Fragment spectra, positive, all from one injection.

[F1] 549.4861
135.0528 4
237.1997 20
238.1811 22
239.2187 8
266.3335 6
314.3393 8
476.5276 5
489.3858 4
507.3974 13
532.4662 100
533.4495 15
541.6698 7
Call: Ion formula C35H65O4+; adduct and structure open. This scan alone may not settle the call. RT 42.5 min.

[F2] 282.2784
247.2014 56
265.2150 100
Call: Ion formula C18H36NO+; adduct and structure open. This scan alone may not settle the call. Much of the strong signal is not assigned to this ion. RT 42.5 min.

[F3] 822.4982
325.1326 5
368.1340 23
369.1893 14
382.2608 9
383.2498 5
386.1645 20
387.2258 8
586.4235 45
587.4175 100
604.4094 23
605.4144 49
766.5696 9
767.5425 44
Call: Likely formula C48H69N3O7 ([M+Na]+, ion C48H69N3NaO7+). This scan alone may not settle the call. Confidence 0.78. RT 42.6 min.
Structure candidates for C48H69N3O7 [M+Na]+, most likely first: 5% CC(C)(C)c1cc(Cn2c(=O)n(Cc3cc(C(C)(C)C)c(O)c(C(C)(C)C)c3)c(=O)n(Cc3cc(C(C)(C)C)c(O)c(C(C)(C)CO)c3)c2=O)cc(C(C)(C)C)c1O (in silico); 3% CC(C)(C)c1cc(Cn2c(=O)n(Cc3cc(C(C)(C)C)c(O)c(C(C)(C)C)c3)c(=O)n(C(O)c3cc(C(C)(C)C)c(O)c(C(C)(C)C)c3)c2=O)cc(C(C)(C)C)c1O (in silico); 3% CC(C)(C)c1cc(Cn2c(=O)n(Cc3cc(C(C)(C)C)c(O)c(C(C)(C)C)c3)c(=O)n(Cc3cc(C(C)(C)C)c(O)c(C(C)(C)C)c3O)c2=O)cc(C(C)(C)C)c1O (in silico); 89% other

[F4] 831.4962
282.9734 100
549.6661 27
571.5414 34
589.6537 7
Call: Ion formula C41H77NaO13P+; adduct and structure open. This scan alone may not settle the call. RT 42.6 min.

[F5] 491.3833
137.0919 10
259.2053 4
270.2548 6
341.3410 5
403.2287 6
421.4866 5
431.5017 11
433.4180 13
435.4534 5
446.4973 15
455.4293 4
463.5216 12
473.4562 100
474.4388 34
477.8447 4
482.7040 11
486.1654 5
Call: Ion formula probably C29H51N2O4+. This scan alone may not settle the call. RT 42.6 min.

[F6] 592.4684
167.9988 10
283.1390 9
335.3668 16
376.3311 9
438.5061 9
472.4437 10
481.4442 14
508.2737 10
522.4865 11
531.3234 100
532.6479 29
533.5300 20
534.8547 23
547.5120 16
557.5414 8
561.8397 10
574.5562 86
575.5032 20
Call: Ion formula C32H67NO6P+; adduct and structure open. This scan alone may not settle the call. RT 42.7 min.

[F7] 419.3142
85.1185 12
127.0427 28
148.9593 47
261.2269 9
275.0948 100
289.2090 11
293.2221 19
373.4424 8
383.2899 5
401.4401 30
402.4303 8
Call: Ion formula C26H43O4+; adduct and structure open. This scan alone may not settle the call. Much of the strong signal is not assigned to this ion. RT 42.7 min.

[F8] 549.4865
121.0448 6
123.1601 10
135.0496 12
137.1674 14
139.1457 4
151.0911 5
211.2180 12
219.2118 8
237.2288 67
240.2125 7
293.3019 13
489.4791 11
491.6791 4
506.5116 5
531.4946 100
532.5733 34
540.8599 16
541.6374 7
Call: Ion formula probably C35H65O4+. This scan alone may not settle the call. RT 42.8 min.

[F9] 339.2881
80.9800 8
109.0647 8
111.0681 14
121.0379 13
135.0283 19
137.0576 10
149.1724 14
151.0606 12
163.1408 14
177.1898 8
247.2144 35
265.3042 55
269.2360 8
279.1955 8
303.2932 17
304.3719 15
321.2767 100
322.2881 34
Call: Ion formula C21H39O3+; adduct and structure open. This scan alone may not settle the call. RT 42.9 min.

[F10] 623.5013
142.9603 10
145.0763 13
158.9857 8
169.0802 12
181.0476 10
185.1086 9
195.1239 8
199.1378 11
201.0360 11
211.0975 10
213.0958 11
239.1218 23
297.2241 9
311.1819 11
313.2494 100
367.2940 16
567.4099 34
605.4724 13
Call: Ion formula C41H67O4+; adduct and structure open. This scan alone may not settle the call. Much of the strong signal is not assigned to this ion. RT 43.0 min.

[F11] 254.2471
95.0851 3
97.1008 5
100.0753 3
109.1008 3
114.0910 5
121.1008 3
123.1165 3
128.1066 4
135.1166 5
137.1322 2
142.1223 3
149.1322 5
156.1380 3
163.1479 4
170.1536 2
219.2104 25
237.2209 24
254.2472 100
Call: Assigned ions: 237.2209 C16H29O+, 219.2104 C16H27+. Tentatively the lipid FA 16:1 amide (C16H31NO, [M+H]+). Confidence 0.51. RT 43.1 min.

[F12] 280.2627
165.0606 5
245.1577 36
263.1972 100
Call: Ion formula C18H34NO+; adduct and structure open. This scan alone may not settle the call. Much of the strong signal is not assigned to this ion. RT 43.1 min.

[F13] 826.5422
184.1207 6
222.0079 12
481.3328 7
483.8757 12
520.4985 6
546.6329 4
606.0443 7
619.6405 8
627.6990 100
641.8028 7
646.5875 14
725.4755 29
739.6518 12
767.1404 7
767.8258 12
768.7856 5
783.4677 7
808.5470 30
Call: Ion formula probably C41H81NO13P+. Another ion of the same compound would help confirm this. Much of the strong signal is not assigned to this ion. RT 43.1 min.

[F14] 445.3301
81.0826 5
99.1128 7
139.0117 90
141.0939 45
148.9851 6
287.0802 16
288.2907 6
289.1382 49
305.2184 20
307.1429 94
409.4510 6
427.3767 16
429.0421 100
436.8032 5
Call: Ion formula probably C28H45O4+. This scan alone may not settle the call. Much of the strong signal is not assigned to this ion. RT 43.3 min.

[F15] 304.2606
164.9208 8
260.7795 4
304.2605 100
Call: Ion formula C18H35NNaO+; adduct and structure open. Another ion of the same compound would help confirm this. RT 43.4 min.

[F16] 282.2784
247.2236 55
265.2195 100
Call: Ion formula probably C18H36NO+. This scan alone may not settle the call. Much of the strong signal is not assigned to this ion. RT 43.5 min.

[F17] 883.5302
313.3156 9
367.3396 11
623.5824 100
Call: Ion formula C47H80O13P+; adduct and structure open. This scan alone may not settle the call. Much of the strong signal is not assigned to this ion. RT 43.5 min.

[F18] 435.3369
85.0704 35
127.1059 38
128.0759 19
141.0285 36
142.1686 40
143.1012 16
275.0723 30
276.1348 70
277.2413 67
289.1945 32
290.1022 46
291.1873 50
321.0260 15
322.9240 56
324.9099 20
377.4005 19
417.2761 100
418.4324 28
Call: By mass alone: 141.0285 C5H5N2O3+. RT 43.6 min.

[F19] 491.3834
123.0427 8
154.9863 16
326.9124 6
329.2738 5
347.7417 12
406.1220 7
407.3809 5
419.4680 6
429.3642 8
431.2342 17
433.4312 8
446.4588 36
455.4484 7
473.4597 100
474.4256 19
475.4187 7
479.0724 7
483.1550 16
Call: Ion formula probably C29H51N2O4+. This scan alone may not settle the call. RT 43.7 min.

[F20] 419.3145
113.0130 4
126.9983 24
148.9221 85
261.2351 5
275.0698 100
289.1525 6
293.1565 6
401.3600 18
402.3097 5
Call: Ion formula C26H43O4+; adduct and structure open. This scan alone may not settle the call. Much of the strong signal is not assigned to this ion. RT 43.7 min.

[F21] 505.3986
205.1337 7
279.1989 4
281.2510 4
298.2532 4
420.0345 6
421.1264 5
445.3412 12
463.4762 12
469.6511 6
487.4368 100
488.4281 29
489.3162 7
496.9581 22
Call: Ion formula probably C30H53N2O4+. This scan alone may not settle the call. RT 43.8 min.

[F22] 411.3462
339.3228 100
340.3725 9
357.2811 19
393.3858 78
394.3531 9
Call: Ion formula probably C25H47O4+. This scan alone may not settle the call. RT 43.9 min.

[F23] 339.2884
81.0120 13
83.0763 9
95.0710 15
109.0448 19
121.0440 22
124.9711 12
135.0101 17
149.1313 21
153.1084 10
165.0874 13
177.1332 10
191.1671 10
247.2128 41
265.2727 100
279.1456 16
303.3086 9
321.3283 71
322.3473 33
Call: Ion formula probably C21H39O3+. RT 43.9 min.

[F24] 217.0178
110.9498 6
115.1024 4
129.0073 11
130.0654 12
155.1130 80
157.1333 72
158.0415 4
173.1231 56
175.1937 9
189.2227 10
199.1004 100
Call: No annotation. RT 43.9 min.

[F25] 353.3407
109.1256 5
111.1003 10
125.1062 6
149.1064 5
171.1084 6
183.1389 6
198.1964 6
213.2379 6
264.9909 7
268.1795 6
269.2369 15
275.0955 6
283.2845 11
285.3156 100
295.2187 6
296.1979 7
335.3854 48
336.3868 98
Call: Ion formula probably C23H45O2+. This scan alone may not settle the call. RT 44.0 min.

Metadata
Organism or sample type: Homo sapiens
Instrument: LTQ Orbitrap Velos
Preparation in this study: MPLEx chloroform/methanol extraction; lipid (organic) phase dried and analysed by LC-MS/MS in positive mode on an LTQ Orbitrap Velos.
Time: 3 hours
Material: Calu-3 2B4 cells
Treatment: MERS-CoV delta16 mutant infection
Method: lipidomics, positive mode
Data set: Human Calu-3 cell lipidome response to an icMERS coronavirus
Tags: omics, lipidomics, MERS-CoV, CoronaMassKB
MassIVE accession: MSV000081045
